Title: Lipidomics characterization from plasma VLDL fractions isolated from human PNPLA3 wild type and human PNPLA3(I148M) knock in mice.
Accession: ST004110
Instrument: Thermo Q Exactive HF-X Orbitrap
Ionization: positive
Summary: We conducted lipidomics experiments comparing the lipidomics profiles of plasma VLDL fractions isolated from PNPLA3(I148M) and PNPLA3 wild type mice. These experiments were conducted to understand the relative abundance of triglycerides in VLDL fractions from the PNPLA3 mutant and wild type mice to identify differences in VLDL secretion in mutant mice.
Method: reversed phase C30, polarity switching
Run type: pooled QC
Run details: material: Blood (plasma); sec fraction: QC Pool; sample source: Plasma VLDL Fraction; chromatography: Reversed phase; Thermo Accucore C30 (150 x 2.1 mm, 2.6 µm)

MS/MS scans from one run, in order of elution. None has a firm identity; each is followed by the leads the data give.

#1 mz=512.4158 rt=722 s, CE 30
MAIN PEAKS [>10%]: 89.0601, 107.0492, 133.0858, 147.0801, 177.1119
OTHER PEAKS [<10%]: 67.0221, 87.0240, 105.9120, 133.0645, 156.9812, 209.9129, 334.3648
Low-mass fragments fit 147.0801 C10H11O+, 133.0858 C6H13O3+, 133.0645 C9H9O+, 107.0492 C7H7O+, 89.0601 C4H9O2+. Often a marker: 133.0858 (polyethylene glycol unit), 89.0601 (polyethylene glycol unit); isomers are possible.

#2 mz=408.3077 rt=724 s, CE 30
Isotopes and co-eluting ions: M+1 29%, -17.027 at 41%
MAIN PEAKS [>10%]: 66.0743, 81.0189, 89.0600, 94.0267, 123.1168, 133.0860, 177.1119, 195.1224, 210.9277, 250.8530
Low-mass fragments fit 133.0860 C6H13O3+, 123.1168 C9H15+, 89.0600 C4H9O2+. Often a marker: 133.0860 (polyethylene glycol unit), 89.0600 (polyethylene glycol unit); isomers are possible.

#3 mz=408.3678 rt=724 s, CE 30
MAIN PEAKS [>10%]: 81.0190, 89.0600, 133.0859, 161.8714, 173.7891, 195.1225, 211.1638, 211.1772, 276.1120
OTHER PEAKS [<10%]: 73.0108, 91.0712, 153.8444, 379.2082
Tentative composition C22H50NO5+. This scan alone may not settle the call. Some main peaks are unassigned, so the spectrum may be mixed.

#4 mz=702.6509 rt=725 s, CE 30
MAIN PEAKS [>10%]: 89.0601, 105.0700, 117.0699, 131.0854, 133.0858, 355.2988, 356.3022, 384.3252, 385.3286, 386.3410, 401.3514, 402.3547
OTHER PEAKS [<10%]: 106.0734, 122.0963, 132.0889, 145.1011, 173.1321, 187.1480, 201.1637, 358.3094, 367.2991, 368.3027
Low-mass fragments fit 145.1011 C11H13+, 133.0858 C6H13O3+, 131.0854 C10H11+, 117.0699 C9H9+, 105.0700 C8H9+, 89.0601 C4H9O2+. Often a marker: 89.0601 (polyethylene glycol unit); isomers are possible. The spectrum may be mixed.

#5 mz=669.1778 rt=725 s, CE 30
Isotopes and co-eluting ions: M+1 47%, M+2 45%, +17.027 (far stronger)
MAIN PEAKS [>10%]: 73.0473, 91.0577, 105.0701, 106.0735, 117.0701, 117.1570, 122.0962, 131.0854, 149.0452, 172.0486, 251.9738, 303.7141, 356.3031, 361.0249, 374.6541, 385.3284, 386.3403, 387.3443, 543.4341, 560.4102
Low-mass fragments fit 131.0854 C10H11+, 122.0962 C8H12N+, 117.0701 C9H9+, 105.0701 C8H9+.

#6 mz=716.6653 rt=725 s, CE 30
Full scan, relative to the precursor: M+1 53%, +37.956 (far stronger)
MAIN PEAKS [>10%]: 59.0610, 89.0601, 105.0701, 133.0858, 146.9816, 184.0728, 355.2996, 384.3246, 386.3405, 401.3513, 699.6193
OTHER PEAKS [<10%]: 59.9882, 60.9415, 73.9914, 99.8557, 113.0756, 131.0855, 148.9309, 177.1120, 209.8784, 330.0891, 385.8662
Low-mass fragments fit 133.0858 C6H13O3+, 131.0855 C10H11+, 105.0701 C8H9+, 89.0601 C4H9O2+. Often a marker: 133.0858 (polyethylene glycol unit), 89.0601 (polyethylene glycol unit); isomers are possible.

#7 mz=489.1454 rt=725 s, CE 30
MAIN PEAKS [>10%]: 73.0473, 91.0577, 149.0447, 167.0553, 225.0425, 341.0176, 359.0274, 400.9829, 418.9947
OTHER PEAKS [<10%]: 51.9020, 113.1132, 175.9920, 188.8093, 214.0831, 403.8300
Likely siloxane background ion. (p = 0.95)

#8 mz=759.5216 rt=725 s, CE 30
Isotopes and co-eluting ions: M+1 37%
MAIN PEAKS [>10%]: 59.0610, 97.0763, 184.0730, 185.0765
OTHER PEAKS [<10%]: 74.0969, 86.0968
Low-mass fragments fit 97.0763 C5H9N2+, 86.0968 C5H12N+.

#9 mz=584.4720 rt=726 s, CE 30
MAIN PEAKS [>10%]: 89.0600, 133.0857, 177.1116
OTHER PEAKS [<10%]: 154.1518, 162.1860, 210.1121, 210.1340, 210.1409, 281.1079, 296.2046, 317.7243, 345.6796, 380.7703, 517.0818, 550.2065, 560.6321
Tentatively CCCCCCCCCCCCCCOCCOCCOCCOCCOCCOCCOCCOCCO or a related isomer (C30H62O9, [M+NH4]+). Class: Organooxygen compounds. (p = 0.52).
Peak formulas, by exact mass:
- 89.0600 C4H9O2+
- 133.0857 C6H13O3+
- 177.1116 C8H17O4+
- 210.1121 C11H16NO3+
- 210.1340 C8H20NO5+
Candidates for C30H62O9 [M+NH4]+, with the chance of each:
- 44% CCCCCCCCCCCCCCOCCOCCOCCOCCOCCOCCOCCOCCO
- 56% other

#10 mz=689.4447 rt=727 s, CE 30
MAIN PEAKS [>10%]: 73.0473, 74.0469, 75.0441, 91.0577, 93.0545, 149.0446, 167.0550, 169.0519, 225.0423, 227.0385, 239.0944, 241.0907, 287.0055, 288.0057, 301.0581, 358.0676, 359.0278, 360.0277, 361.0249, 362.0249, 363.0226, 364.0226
Low-mass fragments fit 149.0446 C5H9O5+, 93.0545 C3H9O3+, 75.0441 C3H7O2+. The spectrum may be mixed.

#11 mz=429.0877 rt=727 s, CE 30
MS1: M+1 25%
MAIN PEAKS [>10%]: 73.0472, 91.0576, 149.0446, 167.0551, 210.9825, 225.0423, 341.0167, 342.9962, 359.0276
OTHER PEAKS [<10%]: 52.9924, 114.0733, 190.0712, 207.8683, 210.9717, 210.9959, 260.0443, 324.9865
Likely siloxane background ion. (p = 0.95)

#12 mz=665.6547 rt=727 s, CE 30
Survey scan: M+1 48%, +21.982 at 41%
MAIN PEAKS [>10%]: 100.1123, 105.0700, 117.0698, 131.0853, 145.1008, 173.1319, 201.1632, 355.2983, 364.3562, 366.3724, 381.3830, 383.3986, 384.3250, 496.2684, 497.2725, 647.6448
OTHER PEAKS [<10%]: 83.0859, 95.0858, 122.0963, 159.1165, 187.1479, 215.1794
Ion C42H85N2O3+, likely [M+H]+ of C42H84N2O3; structure open.

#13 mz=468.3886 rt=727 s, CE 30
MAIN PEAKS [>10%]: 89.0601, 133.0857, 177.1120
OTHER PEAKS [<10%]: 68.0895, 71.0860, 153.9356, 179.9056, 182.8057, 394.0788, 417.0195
Ion C24H54NO7+, likely [M+NH4]+ of C24H50O7; structure open. Class: Organooxygen compounds. (p = 0.85).
Peak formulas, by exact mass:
- 71.0860 C5H11+
Candidates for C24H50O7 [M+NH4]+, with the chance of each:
- 9% Hexaethylene glycol monododecyl ether, CCCCCCCCCCCCOCCOCCOCCOCCOCCOCCO
- 5% CCCCCCCCCCC(C)OCCOCCOCCOCCOCCOCCO (in silico)
- 4% CCCCCCCC(CCCC)OCCOCCOCCOCCOCCOCCO
- 82% other

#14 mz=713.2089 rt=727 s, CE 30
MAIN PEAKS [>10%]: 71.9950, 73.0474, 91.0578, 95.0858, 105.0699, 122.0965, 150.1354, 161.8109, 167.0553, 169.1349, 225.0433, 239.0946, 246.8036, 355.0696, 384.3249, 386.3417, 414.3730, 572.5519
Low-mass fragments fit 122.0965 C8H12N+, 105.0699 C8H9+, 95.0858 C7H11+. The spectrum may be mixed.

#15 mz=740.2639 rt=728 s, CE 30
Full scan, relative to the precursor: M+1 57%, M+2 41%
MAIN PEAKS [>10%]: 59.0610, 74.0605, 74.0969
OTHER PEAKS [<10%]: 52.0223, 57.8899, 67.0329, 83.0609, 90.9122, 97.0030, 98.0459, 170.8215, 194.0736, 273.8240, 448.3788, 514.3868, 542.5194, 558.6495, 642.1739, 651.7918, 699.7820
Low-mass fragments fit 83.0609 C4H7N2+, 74.0969 C4H12N+, 74.0605 C3H8NO+.

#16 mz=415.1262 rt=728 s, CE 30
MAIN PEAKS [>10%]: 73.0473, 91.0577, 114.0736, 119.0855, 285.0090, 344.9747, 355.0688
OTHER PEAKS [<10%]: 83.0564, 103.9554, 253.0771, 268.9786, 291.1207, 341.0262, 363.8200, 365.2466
Likely siloxane background ion. (p = 0.95)

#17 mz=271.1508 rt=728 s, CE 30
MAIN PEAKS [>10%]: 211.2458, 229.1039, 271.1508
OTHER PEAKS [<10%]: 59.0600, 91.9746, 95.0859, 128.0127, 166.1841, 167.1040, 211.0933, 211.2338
Losses from the precursor: C3H6 to 229.1039. Low-mass fragments fit 95.0859 C7H11+, 59.0600 C2H7N2+.

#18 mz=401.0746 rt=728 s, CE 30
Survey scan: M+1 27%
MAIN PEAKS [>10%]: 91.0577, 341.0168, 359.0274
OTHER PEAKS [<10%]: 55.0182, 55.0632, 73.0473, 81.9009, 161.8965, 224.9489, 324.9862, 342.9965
Likely siloxane background ion. (p = 0.95)

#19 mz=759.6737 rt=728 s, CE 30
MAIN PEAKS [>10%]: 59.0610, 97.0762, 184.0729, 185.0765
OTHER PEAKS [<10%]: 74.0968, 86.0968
Low-mass fragments fit 97.0762 C5H9N2+, 86.0968 C5H12N+. The spectrum may be mixed.

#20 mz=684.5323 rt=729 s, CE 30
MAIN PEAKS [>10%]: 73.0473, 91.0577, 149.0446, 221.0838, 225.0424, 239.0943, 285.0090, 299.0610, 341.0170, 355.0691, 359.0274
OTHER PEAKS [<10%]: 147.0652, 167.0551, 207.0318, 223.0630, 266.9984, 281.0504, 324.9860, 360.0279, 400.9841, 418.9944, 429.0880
Likely siloxane background ion. (p = 0.95) The spectrum may be mixed.

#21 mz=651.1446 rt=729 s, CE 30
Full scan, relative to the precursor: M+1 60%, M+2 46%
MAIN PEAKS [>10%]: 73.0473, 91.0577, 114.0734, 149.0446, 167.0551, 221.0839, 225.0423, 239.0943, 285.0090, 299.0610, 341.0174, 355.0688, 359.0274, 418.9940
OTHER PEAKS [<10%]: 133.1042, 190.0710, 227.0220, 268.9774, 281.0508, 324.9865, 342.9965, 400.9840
Likely siloxane background ion. (p = 0.95)

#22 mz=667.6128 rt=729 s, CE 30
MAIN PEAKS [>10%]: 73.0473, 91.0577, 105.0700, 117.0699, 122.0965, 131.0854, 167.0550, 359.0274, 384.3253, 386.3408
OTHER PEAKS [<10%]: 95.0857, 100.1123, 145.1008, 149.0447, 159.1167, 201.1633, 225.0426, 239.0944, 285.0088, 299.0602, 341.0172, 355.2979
Low-mass fragments fit 145.1008 C11H13+, 131.0854 C10H11+, 122.0965 C8H12N+, 117.0699 C9H9+, 105.0700 C8H9+, 95.0857 C7H11+.
